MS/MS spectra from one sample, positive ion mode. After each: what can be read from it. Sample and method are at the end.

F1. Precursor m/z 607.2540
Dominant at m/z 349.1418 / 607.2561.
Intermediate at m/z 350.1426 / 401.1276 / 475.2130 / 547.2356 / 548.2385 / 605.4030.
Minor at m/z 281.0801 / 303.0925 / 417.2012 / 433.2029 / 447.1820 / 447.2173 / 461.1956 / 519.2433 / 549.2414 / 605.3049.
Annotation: Tentative composition C35H35N4O6+. A better scan would help confirm this. Confidence 0.79. Retention time: 563 s.
Ranked candidates for C35H34N4O6 [M+H]+: C=Cc1c(C)c2cc3nc(cc4[nH]c(cc5nc(cc1[nH]2)C(C)=C5CCC(=O)O)c(C)c4C=CC(=O)O)C(CCC(=O)O)=C3C: 0.10; C=CC1=C(C)c2cc3[nH]c(cc4nc(cc5[nH]c(cc1n2)c(C)c5CCC(=O)O)C(C)=C4C=CC(=O)O)c(CCC(=O)O)c3C: 0.09; something else: 0.81
Peak formulas, by exact mass: m/z 281.0801 C17H13O4+; m/z 401.1276 C27H17N2O2+; m/z 433.2029 C28H25N4O+; m/z 447.1820 C28H23N4O2+; m/z 475.2130 C30H27N4O2+; m/z 607.2561 C35H35N4O6+ (precursor)

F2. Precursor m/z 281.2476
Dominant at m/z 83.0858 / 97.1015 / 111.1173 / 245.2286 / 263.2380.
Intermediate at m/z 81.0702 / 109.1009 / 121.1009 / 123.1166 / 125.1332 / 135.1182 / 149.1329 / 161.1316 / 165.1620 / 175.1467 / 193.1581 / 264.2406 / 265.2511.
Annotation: Likely formula C18H32O2 ([M+H]+, ion C18H33O2+). Class: Fatty Acyls. Confidence 0.83. Retention time: 568 s.
Peak formulas, by exact mass: m/z 81.0702 C6H9+; m/z 83.0858 C6H11+; m/z 97.1015 C7H13+; m/z 109.1009 C8H13+; m/z 111.1173 C8H15+; m/z 121.1009 C9H13+; m/z 123.1166 C9H15+; m/z 125.1332 C9H17+; m/z 149.1329 C11H17+; m/z 193.1581 C13H21O+ loss of C5H12O

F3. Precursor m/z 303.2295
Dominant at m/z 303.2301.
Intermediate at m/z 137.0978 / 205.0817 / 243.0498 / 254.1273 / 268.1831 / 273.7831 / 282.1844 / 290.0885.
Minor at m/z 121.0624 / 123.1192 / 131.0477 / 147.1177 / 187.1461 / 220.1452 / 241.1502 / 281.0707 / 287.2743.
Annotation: Ion formula C18H32NaO2+; adduct and structure open. This ion alone may not settle the call. Retention time: 569 s.

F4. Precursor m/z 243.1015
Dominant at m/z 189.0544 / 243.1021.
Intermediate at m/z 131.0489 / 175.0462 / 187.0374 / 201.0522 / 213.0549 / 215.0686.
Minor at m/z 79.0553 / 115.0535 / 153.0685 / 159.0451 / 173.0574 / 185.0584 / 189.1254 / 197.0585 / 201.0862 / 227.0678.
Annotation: Ion formula C15H15O3+; adduct and structure open. A better scan would help confirm this. Confidence 0.97. Retention time: 570 s.
Ranked candidates: Auraptenol, C=C(C)C(O)Cc1c(OC)ccc2ccc(=O)oc12 as [M+H-H2O]+: 0.18; Meranzin, COc1ccc2ccc(=O)oc2c1CC(O)C(C)(C)O as [M+H-2H2O]+: 0.06; something else: 0.76
Peak formulas, by exact mass: m/z 115.0535 C9H7+; m/z 131.0489 C9H7O+; m/z 189.0544 C11H9O3+ loss of C4H6; m/z 197.0585 C13H9O2+ loss of C2H6O; m/z 213.0549 C13H9O3+ loss of C2H6; m/z 243.1021 C15H15O3+ (precursor)

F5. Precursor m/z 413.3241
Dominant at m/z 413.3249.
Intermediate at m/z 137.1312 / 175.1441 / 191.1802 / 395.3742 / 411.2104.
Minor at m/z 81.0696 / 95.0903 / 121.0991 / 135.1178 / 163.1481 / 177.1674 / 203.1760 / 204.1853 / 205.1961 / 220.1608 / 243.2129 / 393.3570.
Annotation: Tentative composition C22H46NaO5+. This ion alone may not settle the call. Retention time: 571 s.

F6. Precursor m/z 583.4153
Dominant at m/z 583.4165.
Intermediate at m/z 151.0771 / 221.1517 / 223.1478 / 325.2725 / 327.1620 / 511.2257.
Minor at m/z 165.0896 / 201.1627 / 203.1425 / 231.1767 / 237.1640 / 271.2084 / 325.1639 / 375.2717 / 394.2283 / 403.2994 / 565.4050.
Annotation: Tentative composition C40H55O3+. A better scan would help confirm this. Retention time: 575 s.

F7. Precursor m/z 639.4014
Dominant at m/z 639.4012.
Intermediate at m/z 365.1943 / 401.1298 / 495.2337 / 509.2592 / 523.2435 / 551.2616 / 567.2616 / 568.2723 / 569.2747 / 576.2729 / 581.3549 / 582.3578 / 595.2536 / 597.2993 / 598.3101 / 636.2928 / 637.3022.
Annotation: Tentative composition C40H56NaO5+. This ion alone may not settle the call. Some main peaks are unassigned, so the spectrum may be mixed. Retention time: 576 s.

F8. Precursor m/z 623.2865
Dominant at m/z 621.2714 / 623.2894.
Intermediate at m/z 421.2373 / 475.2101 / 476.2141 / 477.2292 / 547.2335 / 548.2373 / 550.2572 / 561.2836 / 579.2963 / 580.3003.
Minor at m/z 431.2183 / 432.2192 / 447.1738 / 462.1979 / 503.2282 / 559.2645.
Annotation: Tentative composition C36H39N4O6+. A better scan would help confirm this. Retention time: 578 s.

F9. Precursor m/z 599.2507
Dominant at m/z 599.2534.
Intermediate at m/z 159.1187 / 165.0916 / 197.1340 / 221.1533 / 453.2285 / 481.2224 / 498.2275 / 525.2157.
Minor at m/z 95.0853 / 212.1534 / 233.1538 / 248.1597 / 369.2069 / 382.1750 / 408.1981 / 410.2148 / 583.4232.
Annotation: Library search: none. No formula scored well. Low-mass fragments fit 95.0853 C7H11+. Retention time: 581 s.

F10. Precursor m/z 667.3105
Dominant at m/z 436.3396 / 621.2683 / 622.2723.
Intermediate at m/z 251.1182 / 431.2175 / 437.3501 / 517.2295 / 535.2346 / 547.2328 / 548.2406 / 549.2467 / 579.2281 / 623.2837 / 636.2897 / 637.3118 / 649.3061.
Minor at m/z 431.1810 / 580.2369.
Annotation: Tentative composition C38H43N4O7+. A better scan would help confirm this. Retention time: 581 s.

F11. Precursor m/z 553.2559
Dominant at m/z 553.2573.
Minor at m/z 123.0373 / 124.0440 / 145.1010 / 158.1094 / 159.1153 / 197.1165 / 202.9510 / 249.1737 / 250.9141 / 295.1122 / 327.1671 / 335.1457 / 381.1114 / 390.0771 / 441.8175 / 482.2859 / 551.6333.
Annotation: Tentative composition C33H38NaO6+. Retention time: 581 s.

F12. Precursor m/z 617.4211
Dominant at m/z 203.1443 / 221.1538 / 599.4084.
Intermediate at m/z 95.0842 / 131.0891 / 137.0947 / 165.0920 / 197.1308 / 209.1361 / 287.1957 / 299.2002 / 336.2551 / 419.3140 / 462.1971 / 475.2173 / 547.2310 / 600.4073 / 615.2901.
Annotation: Tentative composition C40H57O5+. Retention time: 581 s.

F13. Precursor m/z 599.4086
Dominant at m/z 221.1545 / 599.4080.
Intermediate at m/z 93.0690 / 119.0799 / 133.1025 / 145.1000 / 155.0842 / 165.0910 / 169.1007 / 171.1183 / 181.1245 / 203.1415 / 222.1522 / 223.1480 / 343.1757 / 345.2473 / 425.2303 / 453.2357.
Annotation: Tentative composition C40H55O4+. This ion alone may not settle the call. Retention time: 582 s.

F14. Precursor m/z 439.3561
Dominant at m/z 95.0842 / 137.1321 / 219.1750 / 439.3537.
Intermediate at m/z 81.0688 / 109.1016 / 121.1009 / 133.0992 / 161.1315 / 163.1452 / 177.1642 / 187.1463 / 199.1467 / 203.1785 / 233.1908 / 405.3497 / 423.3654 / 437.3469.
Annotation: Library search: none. No formula scored well. Low-mass fragments fit 137.1321 C10H17+, 121.1009 C9H13+, 109.1016 C8H13+. Retention time: 583 s.

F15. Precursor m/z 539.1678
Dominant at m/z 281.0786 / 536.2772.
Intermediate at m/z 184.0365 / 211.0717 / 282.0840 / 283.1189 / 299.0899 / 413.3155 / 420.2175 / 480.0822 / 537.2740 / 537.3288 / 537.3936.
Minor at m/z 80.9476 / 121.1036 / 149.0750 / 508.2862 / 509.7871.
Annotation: Tentative composition C30H28NaO8+. Retention time: 584 s.

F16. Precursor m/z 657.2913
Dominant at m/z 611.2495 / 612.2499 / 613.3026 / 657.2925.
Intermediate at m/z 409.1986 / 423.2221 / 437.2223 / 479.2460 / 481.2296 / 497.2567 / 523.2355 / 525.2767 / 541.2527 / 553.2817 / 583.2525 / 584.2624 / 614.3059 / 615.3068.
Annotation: Tentative composition C36H41N4O8+. Confidence 0.51. Retention time: 585 s.
Peak formulas, by exact mass: m/z 409.1986 C23H27N3O4+•; m/z 423.2221 C20H31N4O6+; m/z 437.2223 C29H29N2O2+; m/z 479.2460 C35H31N2+; m/z 481.2296 C22H33N4O8+; m/z 497.2567 C35H33N2O+; m/z 541.2527 C29H37N2O8+; m/z 583.2525 C33H35N4O6+ loss of C3H6O2; m/z 611.2495 C34H35N4O7+ loss of C2H6O; m/z 613.3026 C35H41N4O6+ loss of CO2; m/z 657.2925 C36H41N4O8+ (precursor)

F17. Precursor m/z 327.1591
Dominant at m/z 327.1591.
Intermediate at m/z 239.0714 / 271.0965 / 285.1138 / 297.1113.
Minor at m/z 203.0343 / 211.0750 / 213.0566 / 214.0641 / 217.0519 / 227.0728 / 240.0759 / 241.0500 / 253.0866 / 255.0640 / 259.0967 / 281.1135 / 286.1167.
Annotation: Ion formula C20H23O4+; adduct and structure open. A better scan would help confirm this. Confidence 0.97. Retention time: 590 s.
Ranked candidates for C20H22O4 [M+H]+: Dentatin, C=CC(C)(C)c1c2c(c(OC)c3ccc(=O)oc13)C=CC(C)(C)O2: 0.22; C=CCc1cc(O)c(O)c(-c2cc(CC=C)cc(OC)c2OC)c1: 0.07; C=CCc1cc(O)c(-c2c(O)cc(CC=C)cc2OC)c(OC)c1: 0.06; something else: 0.65
Peak formulas, by exact mass: m/z 203.0343 C11H7O4+; m/z 211.0750 C14H11O2+; m/z 241.0500 C14H9O4+ loss of C6H14; m/z 253.0866 C16H13O3+ loss of C4H10O; m/z 255.0640 C15H11O4+ loss of C5H12; m/z 259.0967 C15H15O4+ loss of C5H8; m/z 271.0965 C16H15O4+ loss of C4H8; m/z 297.1113 C18H17O4+ loss of C2H6; m/z 327.1591 C20H23O4+ (precursor)

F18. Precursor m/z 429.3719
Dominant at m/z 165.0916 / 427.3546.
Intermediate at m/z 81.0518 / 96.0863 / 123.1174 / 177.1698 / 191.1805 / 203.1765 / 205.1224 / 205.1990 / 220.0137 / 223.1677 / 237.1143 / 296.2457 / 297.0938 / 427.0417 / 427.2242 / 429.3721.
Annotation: Tentative composition C29H49O2+. Some main peaks are unassigned, so the spectrum may be mixed. Retention time: 593 s.

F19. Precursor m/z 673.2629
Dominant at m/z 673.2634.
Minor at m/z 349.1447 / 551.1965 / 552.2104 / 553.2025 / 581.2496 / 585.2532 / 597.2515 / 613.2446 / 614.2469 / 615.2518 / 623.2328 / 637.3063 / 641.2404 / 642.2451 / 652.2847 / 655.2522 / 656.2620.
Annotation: Tentative composition C36H42NaO11+. A better scan would help confirm this. Confidence 0.80. Retention time: 594 s.
Peak formulas, by exact mass: m/z 552.2104 C32H33NaO7+•; m/z 553.2025 C28H34NaO10+; m/z 581.2496 C34H38NaO7+ loss of C2H4O4; m/z 613.2446 C36H37O9+ loss of H5NaO2; m/z 642.2451 C35H39NaO10+•; m/z 655.2522 C36H40NaO10+ loss of H2O; m/z 673.2634 C36H42NaO11+ (precursor)

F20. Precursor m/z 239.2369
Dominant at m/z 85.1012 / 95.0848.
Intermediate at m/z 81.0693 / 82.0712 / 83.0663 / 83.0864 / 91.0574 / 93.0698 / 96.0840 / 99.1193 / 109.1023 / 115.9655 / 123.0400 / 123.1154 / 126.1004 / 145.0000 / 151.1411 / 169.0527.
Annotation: Likely formula C16H30O ([M+H]+, ion C16H31O+). Confidence 0.83. Retention time: 596 s.
Ranked candidates for C16H30O [M+H]+: 13-Methylpentadec-8-en-2-one, CCC(C)CCCC=CCCCCCC(C)=O: 0.07; 14-Methylpentadec-8-en-2-one, CC(=O)CCCCCC=CCCCCC(C)C: 0.05; something else: 0.88
Peak formulas, by exact mass: m/z 81.0693 C6H9+; m/z 83.0864 C6H11+; m/z 85.1012 C6H13+; m/z 93.0698 C7H9+; m/z 95.0848 C7H11+

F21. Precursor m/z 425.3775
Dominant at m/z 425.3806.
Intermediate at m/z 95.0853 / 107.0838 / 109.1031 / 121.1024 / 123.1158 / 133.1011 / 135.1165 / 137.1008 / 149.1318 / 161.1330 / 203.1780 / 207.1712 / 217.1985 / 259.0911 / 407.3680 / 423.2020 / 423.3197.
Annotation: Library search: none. No formula scored well. Low-mass fragments fit 149.1318 C11H17+, 135.1165 C10H15+, 133.1011 C10H13+, 95.0853 C7H11+. Retention time: 599 s.

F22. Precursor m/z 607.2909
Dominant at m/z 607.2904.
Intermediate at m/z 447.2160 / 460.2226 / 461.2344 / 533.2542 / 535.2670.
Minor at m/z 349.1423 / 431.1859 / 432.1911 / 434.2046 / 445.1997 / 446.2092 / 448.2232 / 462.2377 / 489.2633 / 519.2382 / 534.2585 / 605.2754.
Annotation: Likely formula C36H38N4O5 ([M+H]+, ion C36H39N4O5+). Class: Tetrapyrroles and derivatives. Confidence 0.79. Retention time: 603 s.
Peak formulas, by exact mass: m/z 349.1423 C22H21O4+; m/z 432.1911 C25H26N3O4+; m/z 445.1997 C28H29O5+; m/z 448.2232 C26H30N3O4+; m/z 460.2226 C27H30N3O4+; m/z 519.2382 C32H31N4O3+ loss of C4H8O2; m/z 533.2542 C33H33N4O3+ loss of C3H6O2; m/z 607.2904 C36H39N4O5+ (precursor)

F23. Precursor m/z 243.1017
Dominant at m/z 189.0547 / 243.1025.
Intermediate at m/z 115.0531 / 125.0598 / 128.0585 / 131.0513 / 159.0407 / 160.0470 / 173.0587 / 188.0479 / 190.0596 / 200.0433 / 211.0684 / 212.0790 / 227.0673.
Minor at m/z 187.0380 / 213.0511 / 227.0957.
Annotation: Ion formula C15H15O3+; adduct and structure open. Retention time: 603 s.

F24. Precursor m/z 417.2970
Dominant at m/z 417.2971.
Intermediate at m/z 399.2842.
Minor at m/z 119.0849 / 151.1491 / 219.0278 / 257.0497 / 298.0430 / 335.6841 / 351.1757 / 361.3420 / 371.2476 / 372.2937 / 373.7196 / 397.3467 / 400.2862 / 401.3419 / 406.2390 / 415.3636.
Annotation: Tentative composition C24H42NaO4+. A better scan would help confirm this. Retention time: 604 s.

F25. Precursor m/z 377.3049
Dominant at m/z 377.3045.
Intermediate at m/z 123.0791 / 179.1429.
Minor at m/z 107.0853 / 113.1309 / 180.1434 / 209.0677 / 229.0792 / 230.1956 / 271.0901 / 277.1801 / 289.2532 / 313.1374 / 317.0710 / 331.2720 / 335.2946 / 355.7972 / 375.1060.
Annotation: Ion formula C24H41O3+; adduct and structure open. Retention time: 605 s.

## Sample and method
Species: Citrus sinensis
Acquired on: maXis 4G
Preparation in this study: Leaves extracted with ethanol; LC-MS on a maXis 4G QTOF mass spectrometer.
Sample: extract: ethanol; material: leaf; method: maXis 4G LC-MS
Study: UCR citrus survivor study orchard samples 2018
